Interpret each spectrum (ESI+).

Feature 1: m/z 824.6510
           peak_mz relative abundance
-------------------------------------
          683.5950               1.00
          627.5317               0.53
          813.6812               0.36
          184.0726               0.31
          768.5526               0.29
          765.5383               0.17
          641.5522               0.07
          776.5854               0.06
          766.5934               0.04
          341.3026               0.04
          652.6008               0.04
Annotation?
Likely formula C48H90NO7P ([M+H]+, ion C48H91NO7P+). RT 7.8 min.
Assigned peaks: m/z 683.5950 C45H79O4+ | m/z 641.5522 C42H73O4+ | m/z 627.5317 C41H71O4+ | m/z 184.0726 C5H15NO4P+

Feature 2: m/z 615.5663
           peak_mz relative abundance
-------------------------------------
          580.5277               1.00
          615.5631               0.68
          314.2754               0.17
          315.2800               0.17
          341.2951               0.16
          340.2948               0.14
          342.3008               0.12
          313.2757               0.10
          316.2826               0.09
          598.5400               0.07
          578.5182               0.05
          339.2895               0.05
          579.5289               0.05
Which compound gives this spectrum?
Losses from the precursor: H2O + NH3 to 580.5277. Candidate ion formulas, none certain: C36H75N2O5+ (51% of fragment height). Under C36H75N2O5+: assigned ions: 598.5400 C36H72NO5+, 580.5277 C36H70NO4+, 342.3008 C20H40NO3+, 315.2800 C21H35N2+, 313.2757 C19H37O3+. RT 8.0 min.

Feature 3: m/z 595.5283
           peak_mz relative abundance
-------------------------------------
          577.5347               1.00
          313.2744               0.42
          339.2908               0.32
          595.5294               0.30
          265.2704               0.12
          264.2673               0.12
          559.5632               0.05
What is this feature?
Composition C37H71O5+; not identified further. This scan alone may not settle the call. Much of the strong signal is not assigned to this ion. RT 8.0 min.

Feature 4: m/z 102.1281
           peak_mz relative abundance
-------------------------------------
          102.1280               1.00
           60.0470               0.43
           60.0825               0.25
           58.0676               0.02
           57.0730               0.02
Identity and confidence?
Best ion formula, uncertain: C6H16N+. RT 7.8 min.

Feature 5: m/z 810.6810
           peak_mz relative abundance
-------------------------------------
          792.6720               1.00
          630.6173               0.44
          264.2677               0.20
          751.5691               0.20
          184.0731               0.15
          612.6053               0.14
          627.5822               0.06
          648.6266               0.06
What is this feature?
A weak lead: HexCer 42:2;O2, C48H91NO8, [M+H]+. RT 7.9 min.
Assigned peaks: m/z 792.6720 C48H90NO7+ (H2O lost) | m/z 648.6266 C42H82NO3+ | m/z 630.6173 C42H80NO2+ | m/z 264.2677 C18H34N+ | m/z 184.0731 C9H12O4+•

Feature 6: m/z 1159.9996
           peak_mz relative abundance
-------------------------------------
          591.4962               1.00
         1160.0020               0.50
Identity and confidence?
Best ion formula, uncertain: C70H136NaO10+. Another ion of the same compound would help confirm this. Much of the strong signal is not assigned to this ion. RT 7.9 min.

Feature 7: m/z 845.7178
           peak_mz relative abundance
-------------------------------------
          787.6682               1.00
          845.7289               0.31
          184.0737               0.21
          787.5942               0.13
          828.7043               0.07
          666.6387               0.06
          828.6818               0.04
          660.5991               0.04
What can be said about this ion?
Likely the lipid HexCer 42:1;O3 (C48H93NO9, [M+NH4]+). This scan alone may not settle the call. RT 7.9 min.
Assigned peaks: m/z 845.7289 precursor | m/z 787.6682 C46H91O9+ (C2H6N2 lost) | m/z 666.6387 C42H84NO4+ | m/z 184.0737 C9H12O4+•

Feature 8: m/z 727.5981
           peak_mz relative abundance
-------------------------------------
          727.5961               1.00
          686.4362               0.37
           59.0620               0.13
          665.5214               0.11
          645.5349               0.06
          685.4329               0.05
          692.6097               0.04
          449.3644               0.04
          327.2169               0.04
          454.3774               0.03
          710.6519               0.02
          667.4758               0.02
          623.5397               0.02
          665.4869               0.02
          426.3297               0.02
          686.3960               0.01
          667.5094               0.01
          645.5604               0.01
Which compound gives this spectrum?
Composition C45H79N2O5+; not identified further. Another ion of the same compound would help confirm this. RT 8.0 min.

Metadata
Study design: Tibialis anterior muscle from wild type mice and mdx/mTR mice, a model of muscular dystrophy, was profiled by metabolomics and shotgun lipidomics. The two genotype groups (6 mice each) are compared.
Sample metadata: method: positive mode; run type: pooled QC
Study: Metabolomics Workbench ST000753 - GNPS - Comparison of the metabolome and lipidome of wild type and mdx/mTR mice
